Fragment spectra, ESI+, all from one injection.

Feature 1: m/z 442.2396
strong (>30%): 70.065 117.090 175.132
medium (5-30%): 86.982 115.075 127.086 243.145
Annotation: Unassigned. The spectrum may be mixed. tR 10.1 min. CE 35.

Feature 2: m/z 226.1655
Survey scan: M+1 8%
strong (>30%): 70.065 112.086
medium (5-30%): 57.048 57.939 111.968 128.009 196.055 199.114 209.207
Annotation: Tentative composition C10H20N5O+. This scan alone may not settle the call. Confidence 0.70. tR 10.2 min. CE 35.
Peaks: 70.065 C4H8N+; 112.086 C5H10N3+

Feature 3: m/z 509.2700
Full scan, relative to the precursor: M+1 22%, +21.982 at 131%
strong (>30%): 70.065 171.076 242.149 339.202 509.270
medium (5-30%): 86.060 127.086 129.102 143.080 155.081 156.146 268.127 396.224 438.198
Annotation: Tentative composition C23H37N6O7+. Confidence 0.61. tR 10.0 min. CE 35.
Peaks: 70.065 C4H8N+; 86.060 C4H8NO+; 127.086 C6H11N2O+; 129.102 C6H13N2O+; 143.080 C6H11N2O2+; 155.081 C7H11N2O2+; 171.076 C7H11N2O3+; 242.149 C11H20N3O3+; 268.127 C12H18N3O4+; 339.202 C16H27N4O4+; 509.270 C23H37N6O7+ (precursor)

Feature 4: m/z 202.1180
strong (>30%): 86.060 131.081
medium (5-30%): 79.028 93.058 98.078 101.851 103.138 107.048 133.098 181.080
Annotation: Tentative composition C8H16N3O3+. Class: Carboxylic acids and derivatives. Confidence 0.85. The spectrum may be mixed. tR 10.2 min. CE 35.
Peaks: 79.028 C4H3N2+; 86.060 C4H8NO+; 107.048 C7H7O+; 131.081 C5H11N2O2+

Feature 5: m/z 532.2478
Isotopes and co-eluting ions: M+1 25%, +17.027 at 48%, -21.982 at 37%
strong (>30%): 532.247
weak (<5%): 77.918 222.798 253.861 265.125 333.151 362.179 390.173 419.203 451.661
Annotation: Tentative composition C22H35N7NaO7+. Confidence 0.51. tR 10.0 min. CE 35.
Peaks: 265.125 C10H18N4NaO3+; 333.151 C14H22N4NaO4+; 390.173 C16H25N5NaO5+; 532.247 C22H35N7NaO7+ (precursor)

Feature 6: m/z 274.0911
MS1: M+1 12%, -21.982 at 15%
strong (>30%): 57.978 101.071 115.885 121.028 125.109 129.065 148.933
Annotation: Ion formula C11H16NO7+; adduct and structure open. This scan alone may not settle the call. Some main peaks are unassigned, so the spectrum may be mixed. tR 10.1 min. CE 35.

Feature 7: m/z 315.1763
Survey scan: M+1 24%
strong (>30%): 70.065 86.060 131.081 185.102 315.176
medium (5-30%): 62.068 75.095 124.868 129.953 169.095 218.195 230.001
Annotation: C12H23N6O4+; most likely C12H22N6O4 as [M+H]+. No structure assigned. Class: Carboxylic acids and derivatives. This scan alone may not settle the call. Confidence 0.83. tR 10.0 min. CE 35.
Structure candidates for C12H22N6O4 [M+H]+, most likely first: N=C(N)NCCCC(NC=O)C(=O)N1CC(O)CC1C(N)=O (in silico): 0.16; none of these: 0.84
Peaks: 70.065 C4H8N+; 86.060 C4H8NO+; 131.081 C5H11N2O2+; 185.102 C7H13N4O2+; 315.176 C12H23N6O4+ (precursor)

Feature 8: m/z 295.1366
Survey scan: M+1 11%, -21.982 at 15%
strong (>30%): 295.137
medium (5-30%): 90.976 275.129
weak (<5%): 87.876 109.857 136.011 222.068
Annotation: Ion formula C11H20N4NaO4+; adduct and structure open. This ion alone may not settle the call. tR 10.1 min. CE 35.

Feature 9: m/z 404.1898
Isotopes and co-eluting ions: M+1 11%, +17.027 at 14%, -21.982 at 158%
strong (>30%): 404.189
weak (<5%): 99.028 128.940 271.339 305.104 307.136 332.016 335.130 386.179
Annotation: Tentative composition C17H27N5NaO5+. This ion alone may not settle the call. tR 10.0 min. CE 35.

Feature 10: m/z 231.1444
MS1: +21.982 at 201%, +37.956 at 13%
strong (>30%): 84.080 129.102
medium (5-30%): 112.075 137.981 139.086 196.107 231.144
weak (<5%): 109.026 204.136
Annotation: C9H19N4O3+; most likely C9H18N4O3 as [M+H]+. No structure assigned. Class: Carboxylic acids and derivatives. Confidence 0.79. tR 10.0 min. CE 35.
Peaks: 84.080 C5H10N+; 112.075 C6H10NO+; 129.102 C6H13N2O+; 139.086 C7H11N2O+; 196.107 C9H14N3O2+; 231.144 C9H19N4O3+ (precursor)

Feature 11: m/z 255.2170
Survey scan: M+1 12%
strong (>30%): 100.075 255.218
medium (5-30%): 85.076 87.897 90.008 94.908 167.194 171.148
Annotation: Tentative composition C13H27N4O+. Confidence 0.90. tR 10.1 min. CE 35.
Peaks: 85.076 C4H9N2+; 100.075 C5H10NO+; 171.148 C9H19N2O+; 255.218 C13H27N4O+ (precursor)

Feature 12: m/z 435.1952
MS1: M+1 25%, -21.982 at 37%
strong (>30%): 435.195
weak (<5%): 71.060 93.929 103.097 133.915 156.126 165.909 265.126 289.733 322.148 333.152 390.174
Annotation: Tentative composition C17H28N6NaO6+. This ion alone may not settle the call. tR 10.0 min. CE 35.

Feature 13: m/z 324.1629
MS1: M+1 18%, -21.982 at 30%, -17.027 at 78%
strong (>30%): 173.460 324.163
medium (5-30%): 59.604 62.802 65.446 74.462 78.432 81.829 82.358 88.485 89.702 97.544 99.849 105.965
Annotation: Tentative composition C12H23N5NaO4+. This ion alone may not settle the call. tR 10.0 min. CE 35.

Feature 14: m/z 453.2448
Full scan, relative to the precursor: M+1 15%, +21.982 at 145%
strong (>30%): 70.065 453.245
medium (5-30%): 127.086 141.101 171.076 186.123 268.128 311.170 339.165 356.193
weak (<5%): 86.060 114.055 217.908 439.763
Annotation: Tentative composition C20H33N6O6+. Confidence 0.52. tR 10.0 min. CE 35.
Peaks: 70.065 C4H8N+; 86.060 C4H8NO+; 114.055 C5H8NO2+; 127.086 C6H11N2O+; 141.101 C7H13N2O+; 171.076 C7H11N2O3+; 186.123 C8H16N3O2+; 268.128 C12H18N3O4+; 311.170 C14H23N4O4+; 339.165 C15H23N4O5+; 453.245 C20H33N6O6+ (precursor)

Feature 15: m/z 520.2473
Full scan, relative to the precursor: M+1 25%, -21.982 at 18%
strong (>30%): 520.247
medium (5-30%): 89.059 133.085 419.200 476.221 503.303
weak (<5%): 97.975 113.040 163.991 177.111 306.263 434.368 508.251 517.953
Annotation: Unknown. tR 10.0 min. CE 35.

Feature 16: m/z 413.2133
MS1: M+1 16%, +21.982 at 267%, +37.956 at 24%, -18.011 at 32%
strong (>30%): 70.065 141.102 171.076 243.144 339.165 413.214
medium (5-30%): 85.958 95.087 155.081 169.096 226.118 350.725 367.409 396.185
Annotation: C17H29N6O6+; most likely C17H28N6O6 as [M+H]+. No structure assigned. Confidence 0.76. tR 10.0 min. CE 35.
Peaks: 70.065 C4H8N+; 141.102 C7H13N2O+; 155.081 C7H11N2O2+; 169.096 C8H13N2O2+; 171.076 C7H11N2O3+; 226.118 C10H16N3O3+; 243.144 C10H19N4O3+; 339.165 C15H23N4O5+; 396.185 C17H26N5O6+; 413.214 C17H29N6O6+ (precursor)

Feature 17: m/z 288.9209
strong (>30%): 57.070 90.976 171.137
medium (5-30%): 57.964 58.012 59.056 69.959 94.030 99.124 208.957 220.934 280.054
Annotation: Unassigned. tR 10.1 min. CE 35.

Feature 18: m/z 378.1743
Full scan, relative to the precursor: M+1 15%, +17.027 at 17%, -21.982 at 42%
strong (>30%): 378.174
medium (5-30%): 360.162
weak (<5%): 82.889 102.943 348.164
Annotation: Tentative composition C15H25N5NaO5+. This ion alone may not settle the call. tR 10.0 min. CE 35.

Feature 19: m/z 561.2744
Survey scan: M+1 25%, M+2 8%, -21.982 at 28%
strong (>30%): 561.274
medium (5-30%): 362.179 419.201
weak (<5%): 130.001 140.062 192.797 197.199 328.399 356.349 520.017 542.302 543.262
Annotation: Neutral losses: H2O to 543.262. Ranked ion formulas (unconfirmed): C24H41N4O11+, score 0.32. tR 10.1 min. CE 35.

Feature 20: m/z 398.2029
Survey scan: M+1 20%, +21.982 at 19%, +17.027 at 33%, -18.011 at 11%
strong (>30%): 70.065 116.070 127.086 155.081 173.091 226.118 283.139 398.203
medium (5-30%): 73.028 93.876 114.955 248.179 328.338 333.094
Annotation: Likely CC(NC(=O)C1CCCN1C(=O)CN)C(=O)NCC(=O)N1CCCC1C(=O)O or a close isomer (C17H27N5O6, [M+H]+). Class: Polypeptides. Confidence 0.78. tR 10.0 min. CE 35.
Structure candidates for C17H27N5O6 [M+H]+, most likely first: CC(NC(=O)C1CCCN1C(=O)CN)C(=O)NCC(=O)N1CCCC1C(=O)O: 0.78; none of these: 0.22
Peaks: 70.065 C4H8N+; 73.028 C3H5O2+; 116.070 C5H10NO2+; 127.086 C6H11N2O+; 155.081 C7H11N2O2+; 173.091 C7H13N2O3+; 226.118 C10H16N3O3+; 283.139 C12H19N4O4+; 398.203 C17H28N5O6+ (precursor)

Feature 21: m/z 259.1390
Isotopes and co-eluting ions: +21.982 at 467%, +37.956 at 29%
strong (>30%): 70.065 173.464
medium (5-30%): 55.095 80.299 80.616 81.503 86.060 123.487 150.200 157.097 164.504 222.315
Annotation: C10H19N4O4+; most likely C10H18N4O4 as [M+H]+. No structure assigned. Some main peaks are unassigned, so the spectrum may be mixed. tR 10.0 min. CE 35.

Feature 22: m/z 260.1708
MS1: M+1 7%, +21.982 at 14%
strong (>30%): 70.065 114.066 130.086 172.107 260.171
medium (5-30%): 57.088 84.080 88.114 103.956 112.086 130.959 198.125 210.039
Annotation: C10H22N5O3+; most likely C10H21N5O3 as [M+H]+. No structure assigned. Class: Carboxylic acids and derivatives. Confidence 0.81. tR 10.1 min. CE 35.
Peaks: 70.065 C4H8N+; 84.080 C5H10N+; 112.086 C5H10N3+; 114.066 C4H8N3O+; 130.086 C6H12NO2+; 172.107 C7H14N3O2+; 260.171 C10H22N5O3+ (precursor)

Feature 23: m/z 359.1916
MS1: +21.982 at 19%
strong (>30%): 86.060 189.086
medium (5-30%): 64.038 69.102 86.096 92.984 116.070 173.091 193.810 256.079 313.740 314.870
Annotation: C15H27N4O6+; most likely C15H26N4O6 as [M+H]+. No structure assigned. Class: Carboxylic acids and derivatives. This scan alone may not settle the call. Confidence 0.92. tR 10.0 min. CE 35.
Structure candidates for C15H26N4O6 [M+H]+, most likely first: CC(C)CC(NC(=O)CN)C(=O)N1CC(O)CC1C(=O)NCC(=O)O (in silico): 0.09; CCC(C)C(NC(=O)CN)C(=O)N1CC(O)CC1C(=O)NCC(=O)O (in silico): 0.04; none of these: 0.87
Peaks: 64.038 CH6NO2+; 86.060 C4H8NO+; 86.096 C5H12N+; 116.070 C5H10NO2+; 173.091 C7H13N2O3+; 189.086 C7H13N2O4+; 256.079 C11H14NO6+

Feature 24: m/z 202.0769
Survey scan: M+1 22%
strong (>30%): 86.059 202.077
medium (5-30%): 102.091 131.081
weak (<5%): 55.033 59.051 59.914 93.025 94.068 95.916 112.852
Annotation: Unassigned. tR 10.2 min. CE 35.

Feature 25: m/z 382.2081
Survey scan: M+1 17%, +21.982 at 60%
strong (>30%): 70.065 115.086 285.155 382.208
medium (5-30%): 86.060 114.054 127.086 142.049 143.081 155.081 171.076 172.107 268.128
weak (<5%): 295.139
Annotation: C17H28N5O5+; most likely C17H27N5O5 as [M+H]+. No structure assigned. Confidence 0.74. tR 10.0 min. CE 35.
Structure candidates for C17H27N5O5 [M+H]+, most likely first: NC(=O)C1CCCN1C(=O)CNC(=O)C1CC(O)CN1C(=O)C1CCCN1 (in silico): 0.16; none of these: 0.84
Peaks: 70.065 C4H8N+; 86.060 C4H8NO+; 114.054 C5H8NO2+; 115.086 C5H11N2O+; 127.086 C6H11N2O+; 142.049 C6H8NO3+; 143.081 C6H11N2O2+; 155.081 C7H11N2O2+; 171.076 C7H11N2O3+; 172.107 C7H14N3O2+; 268.128 C12H18N3O4+; 285.155 C12H21N4O4+; 295.139 C13H19N4O4+; 382.208 C17H28N5O5+ (precursor)

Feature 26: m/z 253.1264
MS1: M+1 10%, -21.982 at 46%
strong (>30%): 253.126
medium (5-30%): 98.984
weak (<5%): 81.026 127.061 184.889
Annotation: C9H18N4NaO3+; most likely C9H18N4O3 as [M+Na]+. No structure assigned. This ion alone may not settle the call. Confidence 0.74. tR 10.0 min. CE 35.
Peaks: 127.061 C4H7N4O+; 253.126 C9H18N4NaO3+ (precursor)

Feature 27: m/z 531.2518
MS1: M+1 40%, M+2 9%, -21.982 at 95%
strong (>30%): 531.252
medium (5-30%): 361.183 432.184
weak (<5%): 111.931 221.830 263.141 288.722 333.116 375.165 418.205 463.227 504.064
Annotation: No confident match or formula. tR 10.0 min. CE 35.

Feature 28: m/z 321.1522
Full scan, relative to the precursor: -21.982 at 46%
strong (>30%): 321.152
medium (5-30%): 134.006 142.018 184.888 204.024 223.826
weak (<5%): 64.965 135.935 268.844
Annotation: Ion formula C13H22N4NaO4+; adduct and structure open. This ion alone may not settle the call. tR 10.0 min. CE 35.

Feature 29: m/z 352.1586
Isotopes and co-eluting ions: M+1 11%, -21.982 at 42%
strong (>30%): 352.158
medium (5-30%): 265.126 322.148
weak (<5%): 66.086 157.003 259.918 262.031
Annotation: Neutral losses: CH2O to 322.148. tR 10.2 min. CE 35.

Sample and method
Organism or sample type: Homo sapiens
Acquired on: Obitrap ID-X Tribrid
Material: tibial bone
Clinical group: deceased body donor
Method: HILIC, positive ESI, metabolomics
Time: 2-10 days (fresh, pre-placement)
Decomposition stage: Fresh
Dataset: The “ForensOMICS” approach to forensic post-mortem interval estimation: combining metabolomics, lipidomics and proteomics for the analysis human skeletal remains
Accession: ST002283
